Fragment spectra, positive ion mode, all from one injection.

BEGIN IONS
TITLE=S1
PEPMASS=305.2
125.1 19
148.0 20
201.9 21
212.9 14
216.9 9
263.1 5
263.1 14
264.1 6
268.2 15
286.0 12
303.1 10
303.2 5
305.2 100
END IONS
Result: Tentative composition C18H34NaO2+. This ion alone may not settle the call. Retention time: 517 s.

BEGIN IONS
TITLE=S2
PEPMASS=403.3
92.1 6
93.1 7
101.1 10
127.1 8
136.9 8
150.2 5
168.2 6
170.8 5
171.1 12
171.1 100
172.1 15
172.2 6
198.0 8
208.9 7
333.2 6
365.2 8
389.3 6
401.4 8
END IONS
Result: [M+H]+ of C22H42O6; best candidate, uncertain: Triethylene glycol bis(2-ethylhexanoate), CCCCC(CC)C(=O)OCCOCCOCCOC(=O)C(CC)CCCC. Retention time: 458 s.
Structure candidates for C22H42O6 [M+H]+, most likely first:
- Triethylene glycol bis(2-ethylhexanoate), CCCCC(CC)C(=O)OCCOCCOCCOC(=O)C(CC)CCCC 0.56
- none of these 0.44

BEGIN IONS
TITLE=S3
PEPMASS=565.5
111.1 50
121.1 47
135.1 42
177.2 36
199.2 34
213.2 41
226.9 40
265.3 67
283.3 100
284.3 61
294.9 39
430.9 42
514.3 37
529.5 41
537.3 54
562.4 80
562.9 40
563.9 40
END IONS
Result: Tentative composition C36H69O4+. Retention time: 479 s.

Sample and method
Source: Homo sapiens
Instrument: maXis
Preparation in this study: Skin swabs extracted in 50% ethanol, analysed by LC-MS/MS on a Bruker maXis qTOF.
Study design: Skin swab samples were collected from 17 facial spots of one volunteer every day for 10 days to map the skin surface chemistry over time. Beauty products used by the subject were also analysed to relate skin molecules to product exposure.
Material: facial skin swab
Time: day 1
Data set: 3D molecular analysis of skin surface Time Course -man-Face. MS/MS Data
